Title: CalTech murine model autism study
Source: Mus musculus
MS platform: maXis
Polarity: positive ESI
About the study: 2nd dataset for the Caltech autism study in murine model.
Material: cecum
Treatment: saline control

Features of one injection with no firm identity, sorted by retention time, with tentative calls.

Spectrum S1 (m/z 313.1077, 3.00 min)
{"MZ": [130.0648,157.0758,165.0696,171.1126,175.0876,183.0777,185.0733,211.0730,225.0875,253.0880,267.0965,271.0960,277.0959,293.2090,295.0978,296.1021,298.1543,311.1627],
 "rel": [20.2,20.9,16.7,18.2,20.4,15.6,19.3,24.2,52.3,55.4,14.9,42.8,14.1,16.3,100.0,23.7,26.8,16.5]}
Mass differences fit H2O to 295.0978, C2H2O to 271.0960. Low-mass fragments fit 171.1126 C8H15N2O2+, 157.0758 C10H9N2+, 130.0648 C9H8N+. Possible markers: 130.0648 (indole methylene). No formula scored well. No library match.

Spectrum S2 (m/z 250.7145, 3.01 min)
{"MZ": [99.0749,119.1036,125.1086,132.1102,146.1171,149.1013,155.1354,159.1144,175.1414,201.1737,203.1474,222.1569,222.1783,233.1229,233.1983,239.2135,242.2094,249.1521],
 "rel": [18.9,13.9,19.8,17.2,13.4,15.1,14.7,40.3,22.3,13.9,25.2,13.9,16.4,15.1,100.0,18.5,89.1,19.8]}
No formula scored well. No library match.

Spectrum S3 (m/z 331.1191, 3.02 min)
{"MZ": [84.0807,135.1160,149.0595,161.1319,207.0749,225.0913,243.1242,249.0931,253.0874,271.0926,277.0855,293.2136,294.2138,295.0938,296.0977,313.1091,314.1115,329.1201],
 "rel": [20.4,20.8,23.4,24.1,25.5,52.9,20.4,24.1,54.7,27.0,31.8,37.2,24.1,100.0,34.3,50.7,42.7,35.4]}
Mass differences fit H2O to 313.1091. Low-mass fragments fit 161.1319 C12H17+, 84.0807 C5H10N+. Possible markers: 84.0807 (lysine or pipecolate immonium). No formula scored well. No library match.

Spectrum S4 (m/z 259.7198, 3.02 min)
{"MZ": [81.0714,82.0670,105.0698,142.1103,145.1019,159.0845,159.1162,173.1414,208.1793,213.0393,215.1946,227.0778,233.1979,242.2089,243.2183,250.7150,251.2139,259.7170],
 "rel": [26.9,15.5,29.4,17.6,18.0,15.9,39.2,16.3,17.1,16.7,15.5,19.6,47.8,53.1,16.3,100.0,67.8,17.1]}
No formula scored well. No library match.

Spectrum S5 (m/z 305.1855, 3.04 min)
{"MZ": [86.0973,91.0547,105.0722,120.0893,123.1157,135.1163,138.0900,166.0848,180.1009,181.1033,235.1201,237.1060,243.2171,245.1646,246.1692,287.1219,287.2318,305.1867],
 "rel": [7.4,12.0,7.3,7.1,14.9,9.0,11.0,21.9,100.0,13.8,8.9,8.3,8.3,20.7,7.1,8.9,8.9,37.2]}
Likely formula C17H24N2O3 ([M+H]+, ion C17H25N2O3+). Estimated probability 0.86.
Peak assignments: 86.0973: C5H12N+; 91.0547: C7H7+; 123.1157: C9H15+; 135.1163: C10H15+; 180.1009: C10H14NO2+; 245.1646: C15H21N2O+ (loss of C2H4O2); 305.1867: precursor

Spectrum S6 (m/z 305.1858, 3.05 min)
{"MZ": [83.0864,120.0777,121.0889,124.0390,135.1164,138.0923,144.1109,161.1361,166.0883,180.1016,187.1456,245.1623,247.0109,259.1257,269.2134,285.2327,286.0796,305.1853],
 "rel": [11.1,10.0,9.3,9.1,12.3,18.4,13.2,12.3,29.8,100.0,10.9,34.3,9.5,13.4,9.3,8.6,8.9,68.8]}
Likely formula C17H24N2O3 ([M+H]+, ion C17H25N2O3+).

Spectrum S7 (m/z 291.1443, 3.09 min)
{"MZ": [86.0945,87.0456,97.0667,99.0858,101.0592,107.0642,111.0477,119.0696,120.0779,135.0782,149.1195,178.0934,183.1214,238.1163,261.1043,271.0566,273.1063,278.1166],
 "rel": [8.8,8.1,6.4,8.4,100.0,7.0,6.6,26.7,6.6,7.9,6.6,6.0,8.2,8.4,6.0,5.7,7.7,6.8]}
Low-mass fragments fit 119.0696 C5H11O3+, 101.0592 C5H9O2+. Tentative formulas, best first: C13H23O7+ (28% of fragment height). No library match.

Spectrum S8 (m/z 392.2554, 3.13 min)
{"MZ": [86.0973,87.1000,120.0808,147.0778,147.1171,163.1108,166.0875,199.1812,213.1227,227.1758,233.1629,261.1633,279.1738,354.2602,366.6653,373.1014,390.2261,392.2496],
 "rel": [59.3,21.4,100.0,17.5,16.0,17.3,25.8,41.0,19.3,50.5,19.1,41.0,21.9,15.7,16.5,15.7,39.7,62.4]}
Low-mass fragments fit 147.1171 C11H15+, 120.0808 C8H10N+. Possible markers: 120.0808 (phenylalanine immonium). No formula scored well. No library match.

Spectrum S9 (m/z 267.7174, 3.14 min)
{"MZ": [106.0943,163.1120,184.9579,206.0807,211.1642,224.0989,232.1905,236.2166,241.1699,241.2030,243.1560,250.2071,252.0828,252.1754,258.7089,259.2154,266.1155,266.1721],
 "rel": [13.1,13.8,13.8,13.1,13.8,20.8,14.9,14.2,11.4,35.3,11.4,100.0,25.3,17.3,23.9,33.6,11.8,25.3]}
No formula scored well. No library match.

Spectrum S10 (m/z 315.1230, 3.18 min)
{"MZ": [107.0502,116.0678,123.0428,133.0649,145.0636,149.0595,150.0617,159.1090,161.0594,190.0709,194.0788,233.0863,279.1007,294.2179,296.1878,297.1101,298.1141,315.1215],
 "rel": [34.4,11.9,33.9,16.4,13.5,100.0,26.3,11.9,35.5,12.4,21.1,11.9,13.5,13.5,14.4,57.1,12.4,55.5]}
Likely formula C18H18O5 ([M+H]+, ion C18H19O5+).

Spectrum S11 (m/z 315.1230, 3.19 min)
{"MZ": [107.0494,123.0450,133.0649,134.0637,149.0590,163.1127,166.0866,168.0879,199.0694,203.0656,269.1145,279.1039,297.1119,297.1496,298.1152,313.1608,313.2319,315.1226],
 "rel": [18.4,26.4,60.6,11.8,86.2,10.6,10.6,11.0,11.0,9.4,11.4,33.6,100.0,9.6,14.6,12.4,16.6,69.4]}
Likely formula C18H18O5 ([M+H]+, ion C18H19O5+). Class: Furanoid lignans. Estimated probability 0.89.
Peak assignments: 107.0494: C7H7O+; 133.0649: C9H9O+; 149.0590: C9H9O2+; 297.1119: C18H17O4+ (loss of H2O); 315.1226: precursor
Possible structures for C18H18O5 [M+H]+ (probability): 2'-Hydroxyenterolactone, O=C1OCC(Cc2cccc(O)c2O)C1Cc1cccc(O)c1 0.19; 4'-Hydroxyenterolactone, O=C1OCC(Cc2ccc(O)c(O)c2)C1Cc1cccc(O)c1 0.09; 6-Hydroxyenterolactone, O=C1OCC(Cc2cccc(O)c2)C1Cc1cc(O)ccc1O 0.08; 5-Hydroxyenterolactone, O=C1OCC(Cc2cccc(O)c2)C1Cc1cc(O)cc(O)c1 0.07; 6'-Hydroxyenterolactone, O=C1OCC(Cc2cc(O)ccc2O)C1Cc1cccc(O)c1 0.05; other 0.52

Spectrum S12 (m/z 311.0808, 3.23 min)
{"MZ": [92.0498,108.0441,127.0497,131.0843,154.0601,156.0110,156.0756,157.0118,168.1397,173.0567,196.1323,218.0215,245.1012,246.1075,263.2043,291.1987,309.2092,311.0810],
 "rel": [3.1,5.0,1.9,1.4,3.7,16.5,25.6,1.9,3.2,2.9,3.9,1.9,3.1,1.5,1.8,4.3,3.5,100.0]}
[M+H]+ of C12H14N4O4S; best candidate, uncertain: Sulfadimethoxine, COc1cc(NS(=O)(=O)c2ccc(N)cc2)nc(OC)n1. Class: Benzene and substituted derivatives. A better scan would help confirm this. Estimated probability 0.53.
Peak assignments: 92.0498: C6H6N+; 108.0441: C6H6NO+; 127.0497: C5H7N2O2+; 154.0601: C6H8N3O2+; 156.0110: C6H6NO2S+; 156.0756: C6H10N3O2+; 311.0810: precursor
Possible structures for C12H14N4O4S [M+H]+ (probability): Sulfadimethoxine, COc1cc(NS(=O)(=O)c2ccc(N)cc2)nc(OC)n1 0.53; Sulfadoxine, COc1ncnc(NS(=O)(=O)c2ccc(N)cc2)c1OC 0.19; sulphamoprine, COc1cc(OC)nc(NS(=O)(=O)c2ccc(N)cc2)n1 0.11; other 0.17

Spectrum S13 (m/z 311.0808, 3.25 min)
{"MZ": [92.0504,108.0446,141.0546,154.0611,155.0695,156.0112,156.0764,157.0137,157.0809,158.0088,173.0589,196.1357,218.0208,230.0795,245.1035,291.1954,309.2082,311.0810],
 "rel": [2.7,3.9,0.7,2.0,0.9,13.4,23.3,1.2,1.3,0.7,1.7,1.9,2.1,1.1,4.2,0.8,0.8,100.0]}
[M+H]+ of C12H14N4O4S, probably Sulfadimethoxine, COc1cc(NS(=O)(=O)c2ccc(N)cc2)nc(OC)n1. Class: Benzene and substituted derivatives. Estimated probability 0.79.
Peak assignments: 108.0446: C6H6NO+; 154.0611: C6H8N3O2+; 156.0112: C6H6NO2S+; 156.0764: C6H10N3O2+; 245.1035: C12H13N4O2+ (loss of H2O2S); 311.0810: precursor
Possible structures for C12H14N4O4S [M+H]+ (probability): Sulfadimethoxine, COc1cc(NS(=O)(=O)c2ccc(N)cc2)nc(OC)n1 0.79; sulphamoprine, COc1cc(OC)nc(NS(=O)(=O)c2ccc(N)cc2)n1 0.09; Sulfadoxine, COc1ncnc(NS(=O)(=O)c2ccc(N)cc2)c1OC 0.05; other 0.07

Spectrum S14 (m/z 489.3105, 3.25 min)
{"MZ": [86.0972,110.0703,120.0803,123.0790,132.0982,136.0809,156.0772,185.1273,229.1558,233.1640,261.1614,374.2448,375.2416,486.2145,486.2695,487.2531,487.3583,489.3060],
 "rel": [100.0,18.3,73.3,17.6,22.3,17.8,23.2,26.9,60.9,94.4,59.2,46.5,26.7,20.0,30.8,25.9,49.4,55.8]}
Low-mass fragments fit 120.0803 C8H10N+. Possible markers: 120.0803 (phenylalanine immonium). No formula scored well. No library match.

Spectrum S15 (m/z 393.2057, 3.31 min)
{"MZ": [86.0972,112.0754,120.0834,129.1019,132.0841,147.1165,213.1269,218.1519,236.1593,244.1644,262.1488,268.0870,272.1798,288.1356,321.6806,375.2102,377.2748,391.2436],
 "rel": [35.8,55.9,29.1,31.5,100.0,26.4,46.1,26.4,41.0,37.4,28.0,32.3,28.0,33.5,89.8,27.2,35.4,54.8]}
Low-mass fragments fit 147.1165 C11H15+, 129.1019 C6H13N2O+, 112.0754 C6H10NO+. No formula scored well. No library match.
